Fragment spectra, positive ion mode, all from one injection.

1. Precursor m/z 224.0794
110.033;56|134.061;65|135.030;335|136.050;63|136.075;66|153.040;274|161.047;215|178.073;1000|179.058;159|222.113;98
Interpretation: C8H10N5O3+; most likely C8H9N5O3 as [M+H]+. No structure assigned. (p = 0.89). It comes off at 0.4 min.
Peak formulas, by exact mass: 135.030: C5H3N4O+ (loss of C3H7NO2) | 136.050: C6H6N3O+ (loss of C2H4N2O2) | 153.040: C5H5N4O2+ (loss of C3H5NO) | 161.047: C7H5N4O+ (loss of CH5NO2) | 178.073: C7H8N5O+ (loss of CH2O2)

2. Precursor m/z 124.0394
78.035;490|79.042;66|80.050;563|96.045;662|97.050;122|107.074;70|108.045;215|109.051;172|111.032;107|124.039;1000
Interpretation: [M+H]+ of C6H5NO2, probably nicotinic acid, O=C(O)c1cccnc1. (p = 0.85). It comes off at 0.3 min.
Possible structures for C6H5NO2 [M+H]+ (probability): nicotinic acid, O=C(O)c1cccnc1: 0.85 | none of these: 0.15
Peak formulas, by exact mass: 80.050: C5H6N+ (loss of CO2) | 96.045: C5H6NO+ (loss of CO) | 111.032: C5H5NO2+• | 124.039: C6H6NO2+ precursor

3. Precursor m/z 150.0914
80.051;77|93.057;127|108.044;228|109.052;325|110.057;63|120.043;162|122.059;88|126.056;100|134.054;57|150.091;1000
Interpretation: Ion formula probably C9H12NO+. The call may need more than this one scan. (p = 0.54). It comes off at 0.4 min.
Peak formulas, by exact mass: 93.057: C6H7N+• | 108.044: C6H6NO+ (loss of C3H6) | 109.052: C6H7NO+• | 150.091: C9H12NO+ precursor

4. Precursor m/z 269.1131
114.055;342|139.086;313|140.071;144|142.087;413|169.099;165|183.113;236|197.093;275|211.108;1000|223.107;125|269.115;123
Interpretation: Ion formula probably C12H17N2O5+. (p = 0.69). It comes off at 0.5 min.
Peak formulas, by exact mass: 114.055: C5H8NO2+ | 139.086: C7H11N2O+ | 140.071: C7H10NO2+ | 142.087: C7H12NO2+ | 183.113: C9H15N2O2+ (loss of C3H2O3) | 197.093: C9H13N2O3+ (loss of C3H4O2) | 211.108: C10H15N2O3+ (loss of C2H2O2) | 269.115: C12H17N2O5+ precursor

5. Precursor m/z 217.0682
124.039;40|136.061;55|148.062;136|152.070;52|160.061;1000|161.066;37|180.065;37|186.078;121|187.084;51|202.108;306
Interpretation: Ion formula probably C7H14NaO6+. The call may need more than this one scan. Much of the strong signal is not assigned to this ion. It comes off at 0.3 min.

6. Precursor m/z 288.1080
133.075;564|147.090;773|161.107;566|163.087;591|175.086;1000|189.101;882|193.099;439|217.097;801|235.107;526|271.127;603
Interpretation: No formula scored well. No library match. It comes off at 0.3 min.

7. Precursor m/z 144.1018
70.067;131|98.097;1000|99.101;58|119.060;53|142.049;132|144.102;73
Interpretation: Ion formula probably C7H14NO2+. The call may need more than this one scan. (p = 0.81). It comes off at 0.3 min.
Peak formulas, by exact mass: 98.097: C6H12N+ (loss of CH2O2) | 144.102: C7H14NO2+ precursor

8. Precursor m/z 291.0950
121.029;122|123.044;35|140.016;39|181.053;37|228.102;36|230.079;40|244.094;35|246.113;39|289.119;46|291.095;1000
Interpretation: Low-mass fragments fit 123.044 C7H7O2+. No formula scored well. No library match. It comes off at 0.5 min.

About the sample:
Source given for the study: food metagenome
Acquired on: maXis
Preparation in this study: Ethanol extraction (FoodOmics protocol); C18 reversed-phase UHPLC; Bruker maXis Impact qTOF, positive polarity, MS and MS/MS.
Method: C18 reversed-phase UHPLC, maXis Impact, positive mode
Material: coffee
Extract: ethanol
Dataset: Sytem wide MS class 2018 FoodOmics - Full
